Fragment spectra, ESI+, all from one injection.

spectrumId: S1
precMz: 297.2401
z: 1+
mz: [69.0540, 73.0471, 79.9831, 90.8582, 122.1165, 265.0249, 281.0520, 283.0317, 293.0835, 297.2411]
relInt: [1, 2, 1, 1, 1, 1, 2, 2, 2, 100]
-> Reads as siloxane background ion. This scan alone may not settle the call. Confidence 0.93. Observed at 475 s. Collision energy 35.

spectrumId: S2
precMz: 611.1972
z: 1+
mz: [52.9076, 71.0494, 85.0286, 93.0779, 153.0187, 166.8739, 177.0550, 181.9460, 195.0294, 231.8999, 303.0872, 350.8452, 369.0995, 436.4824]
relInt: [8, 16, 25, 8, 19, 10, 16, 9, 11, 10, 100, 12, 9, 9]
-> Likely Hesperidin, COc1ccc(C2CC(=O)c3c(O)cc(OC4OC(COC5OC(C)C(O)C(O)C5O)C(O)C(O)C4O)cc3O2)cc1O or a close isomer (C28H34O15, [M+H]+). Confidence 0.85. Observed at 479 s. Collision energy 35.
Candidates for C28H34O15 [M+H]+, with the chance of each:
- Hesperidin, COc1ccc(C2CC(=O)c3c(O)cc(OC4OC(COC5OC(C)C(O)C(O)C5O)C(O)C(O)C4O)cc3O2)cc1O (49%)
- Neohesperidin, COc1ccc(C2CC(=O)c3c(O)cc(OC4OC(CO)C(O)C(O)C4OC4OC(C)C(O)C(O)C4O)cc3O2)cc1O (6%)
- other (45%)
Peak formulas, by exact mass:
- 71.0494 = C4H7O+
- 85.0286 = C4H5O2+
- 153.0187 = C7H5O4+
- 177.0550 = C10H9O3+
- 195.0294 = C9H7O5+
- 303.0872 = C16H15O6+
- 369.0995 = C20H17O7+

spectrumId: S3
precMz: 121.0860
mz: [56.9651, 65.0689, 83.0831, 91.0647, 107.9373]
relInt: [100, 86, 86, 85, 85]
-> Best ion formula, uncertain: C5H13O3+. Some main peaks are unassigned, so the spectrum may be mixed. The spectrum may be mixed. Observed at 479 s. Collision energy 35.

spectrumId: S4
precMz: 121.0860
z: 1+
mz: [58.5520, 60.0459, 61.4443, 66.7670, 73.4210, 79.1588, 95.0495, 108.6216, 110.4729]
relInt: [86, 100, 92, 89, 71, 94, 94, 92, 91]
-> Best ion formula, uncertain: C5H13O3+. This scan alone may not settle the call. Some main peaks are unassigned, so the spectrum may be mixed. The spectrum may be mixed. Observed at 469 s. Collision energy 35.

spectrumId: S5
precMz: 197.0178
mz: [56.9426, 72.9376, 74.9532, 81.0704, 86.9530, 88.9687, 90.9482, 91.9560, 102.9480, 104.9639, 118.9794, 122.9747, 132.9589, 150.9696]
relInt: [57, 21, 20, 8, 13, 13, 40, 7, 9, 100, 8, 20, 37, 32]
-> The ion is C6H10N2NaS2+. This ion alone may not settle the call. Some main peaks are unassigned, so the spectrum may be mixed. Observed at 476 s. Collision energy 35.

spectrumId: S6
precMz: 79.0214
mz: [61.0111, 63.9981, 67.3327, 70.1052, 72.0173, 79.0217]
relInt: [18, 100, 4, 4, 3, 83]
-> Likely Dimethyl sulfoxide, C[S+](C)[O-] or a close isomer (C2H6OS, [M+H]+). Confidence 0.84. Observed at 475 s. Collision energy 35.
Candidates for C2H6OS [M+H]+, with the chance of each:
- Dimethyl sulfoxide, C[S+](C)[O-] (39%)
- 2-Mercaptoethanol, OCCS (10%)
- 1-sulfanylethanol, CC(O)S (3%)
- other (48%)
Peak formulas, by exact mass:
- 61.0111 = C2H5S+ (H2O lost)
- 79.0217 = C2H7OS+ (precursor)

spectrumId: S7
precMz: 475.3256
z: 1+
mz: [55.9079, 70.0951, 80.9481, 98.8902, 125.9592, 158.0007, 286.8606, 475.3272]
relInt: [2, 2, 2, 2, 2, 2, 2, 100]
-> The ion is C24H44N4NaO4+. This ion alone may not settle the call. Observed at 470 s. Collision energy 35.

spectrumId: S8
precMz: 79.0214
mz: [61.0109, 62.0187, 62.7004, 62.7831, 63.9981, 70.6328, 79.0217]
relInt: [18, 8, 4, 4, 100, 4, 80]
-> Best structure, with high confidence: Dimethyl sulfoxide, C[S+](C)[O-] (C2H6OS, [M+H]+). Confidence 0.90. Observed at 470 s. Collision energy 35.
Candidates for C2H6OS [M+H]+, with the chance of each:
- Dimethyl sulfoxide, C[S+](C)[O-] (90%)
- other (10%)
Peak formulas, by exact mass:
- 61.0109 = C2H5S+ (H2O lost)
- 79.0217 = C2H7OS+ (precursor)

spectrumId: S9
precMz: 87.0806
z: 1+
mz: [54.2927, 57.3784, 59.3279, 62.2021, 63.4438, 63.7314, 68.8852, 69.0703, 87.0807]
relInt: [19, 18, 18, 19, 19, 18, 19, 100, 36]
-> The ion is C5H11O+. Observed at 473 s. Collision energy 35.

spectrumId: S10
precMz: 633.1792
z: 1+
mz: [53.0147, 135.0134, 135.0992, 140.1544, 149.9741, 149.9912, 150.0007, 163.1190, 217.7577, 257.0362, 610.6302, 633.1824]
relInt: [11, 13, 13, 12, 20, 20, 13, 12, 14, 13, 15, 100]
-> The ion is C28H34NaO15+. This ion alone may not settle the call. Observed at 479 s. Collision energy 35.

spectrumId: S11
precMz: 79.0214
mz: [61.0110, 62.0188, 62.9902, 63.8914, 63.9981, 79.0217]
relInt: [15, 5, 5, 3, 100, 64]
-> Likely Dimethyl sulfoxide, C[S+](C)[O-] or a close isomer (C2H6OS, [M+H]+). Confidence 0.78. Observed at 480 s. Collision energy 35.
Candidates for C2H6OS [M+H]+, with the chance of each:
- Dimethyl sulfoxide, C[S+](C)[O-] (46%)
- other (54%)
Peak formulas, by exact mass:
- 61.0110 = C2H5S+ (H2O lost)
- 62.9902 = CH3OS+ (CH4 lost)
- 79.0217 = C2H7OS+ (precursor)

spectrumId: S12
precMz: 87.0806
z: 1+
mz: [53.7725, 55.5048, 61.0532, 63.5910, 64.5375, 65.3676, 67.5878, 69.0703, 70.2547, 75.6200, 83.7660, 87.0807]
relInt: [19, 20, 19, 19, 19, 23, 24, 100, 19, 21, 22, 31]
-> The ion is C5H11O+. Some main peaks are unassigned, so the spectrum may be mixed. Observed at 478 s. Collision energy 35.

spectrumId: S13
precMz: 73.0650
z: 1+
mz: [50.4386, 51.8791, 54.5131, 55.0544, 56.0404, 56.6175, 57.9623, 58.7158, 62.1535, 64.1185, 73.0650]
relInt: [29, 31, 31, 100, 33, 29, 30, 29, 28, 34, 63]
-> C4H9O+; most likely C4H8O as [M+H]+. No structure assigned. Some main peaks are unassigned, so the spectrum may be mixed. Observed at 474 s. Collision energy 35.

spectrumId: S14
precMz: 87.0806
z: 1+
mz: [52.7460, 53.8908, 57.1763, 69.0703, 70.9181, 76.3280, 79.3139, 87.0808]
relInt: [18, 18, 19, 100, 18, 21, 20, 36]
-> The ion is C5H11O+. Observed at 468 s. Collision energy 35.

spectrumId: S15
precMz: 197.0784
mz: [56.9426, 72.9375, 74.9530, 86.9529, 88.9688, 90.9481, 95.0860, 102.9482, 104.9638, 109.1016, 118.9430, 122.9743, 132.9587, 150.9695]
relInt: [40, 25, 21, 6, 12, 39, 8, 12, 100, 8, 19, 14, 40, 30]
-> Reads as inorganic or metal-containing ion. Confidence 0.80. Observed at 468 s. Collision energy 35.

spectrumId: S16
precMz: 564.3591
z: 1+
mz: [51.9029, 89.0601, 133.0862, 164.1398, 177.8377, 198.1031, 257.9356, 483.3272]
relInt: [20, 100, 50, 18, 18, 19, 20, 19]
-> Likely dodecaethylene glycol, OCCOCCOCCOCCOCCOCCOCCOCCOCCOCCOCCOCCO (C24H50O13, [M+NH4]+). Confidence 0.76. Observed at 470 s. Collision energy 35.
Candidates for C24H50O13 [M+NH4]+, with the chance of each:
- dodecaethylene glycol, OCCOCCOCCOCCOCCOCCOCCOCCOCCOCCOCCOCCO (76%)
- other (24%)
Peak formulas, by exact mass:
- 89.0601 = C4H9O2+ (*CCOCCO)
- 133.0862 = C6H13O3+ (*CCOCCOCCO)

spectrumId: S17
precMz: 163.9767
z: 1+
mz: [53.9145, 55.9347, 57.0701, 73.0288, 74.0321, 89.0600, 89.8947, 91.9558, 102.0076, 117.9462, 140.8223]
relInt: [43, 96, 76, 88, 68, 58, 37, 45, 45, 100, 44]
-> Probably not a sample metabolite as such: iron adduct ion, FeC3H8O4+. This scan alone may not settle the call. Confidence 0.83. Observed at 483 s. Collision energy 35.

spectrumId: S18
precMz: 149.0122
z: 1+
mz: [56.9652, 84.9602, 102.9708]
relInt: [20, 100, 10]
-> Probably not a sample metabolite as such: calcium adduct ion, CaC3H9O4+. Confidence 0.96. Observed at 478 s. Collision energy 35.

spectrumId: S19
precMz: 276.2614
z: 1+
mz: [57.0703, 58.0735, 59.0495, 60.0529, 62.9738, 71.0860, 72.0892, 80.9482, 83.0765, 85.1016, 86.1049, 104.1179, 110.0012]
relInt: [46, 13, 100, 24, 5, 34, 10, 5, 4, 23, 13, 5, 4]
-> C16H35O3+; most likely C16H34O3 as [M+H]+. No structure assigned. What was isolated is the M+1 isotope of that ion. Confidence 0.92. Observed at 466 s. Collision energy 35.

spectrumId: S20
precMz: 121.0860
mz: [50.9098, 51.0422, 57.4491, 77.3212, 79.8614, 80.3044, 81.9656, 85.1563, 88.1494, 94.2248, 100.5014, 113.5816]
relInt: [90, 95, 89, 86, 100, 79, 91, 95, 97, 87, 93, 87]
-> Best ion formula, uncertain: C5H13O3+. Some main peaks are unassigned, so the spectrum may be mixed. Observed at 474 s. Collision energy 35.

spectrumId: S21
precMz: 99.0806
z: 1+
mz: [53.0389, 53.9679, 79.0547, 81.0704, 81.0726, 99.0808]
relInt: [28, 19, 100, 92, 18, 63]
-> The ion is C6H11O+. Observed at 481 s. Collision energy 35.

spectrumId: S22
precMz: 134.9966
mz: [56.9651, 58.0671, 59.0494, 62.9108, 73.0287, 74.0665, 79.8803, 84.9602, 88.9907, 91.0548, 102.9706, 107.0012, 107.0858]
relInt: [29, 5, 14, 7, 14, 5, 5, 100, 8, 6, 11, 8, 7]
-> Probably not a sample metabolite as such: calcium adduct ion, CaC2H7O4+. Confidence 0.78. Observed at 472 s. Collision energy 35.

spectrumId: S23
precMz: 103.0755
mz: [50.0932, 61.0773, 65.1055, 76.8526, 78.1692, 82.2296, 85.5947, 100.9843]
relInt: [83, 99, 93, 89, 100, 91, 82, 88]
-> Best ion formula, uncertain: C5H11O2+. This scan alone may not settle the call. Some main peaks are unassigned, so the spectrum may be mixed. Observed at 465 s. Collision energy 35.

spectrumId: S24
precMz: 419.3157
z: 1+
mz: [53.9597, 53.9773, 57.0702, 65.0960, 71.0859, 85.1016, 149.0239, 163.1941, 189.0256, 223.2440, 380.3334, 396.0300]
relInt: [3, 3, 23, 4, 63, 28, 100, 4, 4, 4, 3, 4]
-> Tentative formulas, best first: C26H43O4+ (65% of fragment height). Top candidate: [M+H]+ of C26H42O4. Assuming C26H43O4+: assigned ions: 223.2440 C16H31+, 149.0239 C8H5O3+, 85.1016 C6H13+, 71.0859 C5H11+, 57.0702 C4H9+. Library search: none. Observed at 482 s. Collision energy 35.

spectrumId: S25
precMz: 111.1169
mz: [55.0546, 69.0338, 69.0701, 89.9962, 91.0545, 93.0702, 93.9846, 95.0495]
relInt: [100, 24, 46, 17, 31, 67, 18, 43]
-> The ion is C8H15+. The spectrum may be mixed. Observed at 470 s. Collision energy 35.

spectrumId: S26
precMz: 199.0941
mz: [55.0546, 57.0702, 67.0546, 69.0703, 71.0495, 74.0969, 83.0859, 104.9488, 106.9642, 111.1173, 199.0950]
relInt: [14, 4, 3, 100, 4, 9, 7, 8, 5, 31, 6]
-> C8H16NaO4+; most likely C8H16O4 as [M+Na]+. No structure assigned. This ion alone may not settle the call. Confidence 0.75. The spectrum may be mixed. Observed at 475 s. Collision energy 35.
Peak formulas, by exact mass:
- 55.0546 = C4H7+
- 57.0702 = C4H9+
- 69.0703 = C5H9+
- 83.0859 = C6H11+
- 199.0950 = C8H16NaO4+ (precursor)

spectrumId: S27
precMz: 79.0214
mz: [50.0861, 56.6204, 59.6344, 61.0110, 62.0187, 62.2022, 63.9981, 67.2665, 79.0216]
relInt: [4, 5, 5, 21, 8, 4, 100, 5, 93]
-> Best structure, with high confidence: Dimethyl sulfoxide, C[S+](C)[O-] (C2H6OS, [M+H]+). Confidence 0.90. Observed at 464 s. Collision energy 35.
Candidates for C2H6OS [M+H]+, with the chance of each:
- Dimethyl sulfoxide, C[S+](C)[O-] (90%)
- other (10%)
Peak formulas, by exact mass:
- 61.0110 = C2H5S+ (H2O lost)
- 79.0216 = C2H7OS+ (precursor)

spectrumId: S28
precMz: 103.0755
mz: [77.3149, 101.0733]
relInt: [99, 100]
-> The ion is C5H11O2+. This scan alone may not settle the call. Some main peaks are unassigned, so the spectrum may be mixed. Observed at 479 s. Collision energy 35.

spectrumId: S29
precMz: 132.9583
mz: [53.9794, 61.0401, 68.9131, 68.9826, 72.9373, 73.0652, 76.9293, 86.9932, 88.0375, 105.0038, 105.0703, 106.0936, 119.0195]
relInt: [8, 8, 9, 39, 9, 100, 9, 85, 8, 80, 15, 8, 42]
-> No formula scored well. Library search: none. The spectrum may be mixed. Observed at 466 s. Collision energy 35.

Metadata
Organism or sample type: Vibrio cholerae
Mass spectrometer: Thermo Fusion Orbitrap
This injection: method: rp pos; material: bacterial cells; strain: N16961 background; factor: mutanat; sample source: Bacterial origin
Study: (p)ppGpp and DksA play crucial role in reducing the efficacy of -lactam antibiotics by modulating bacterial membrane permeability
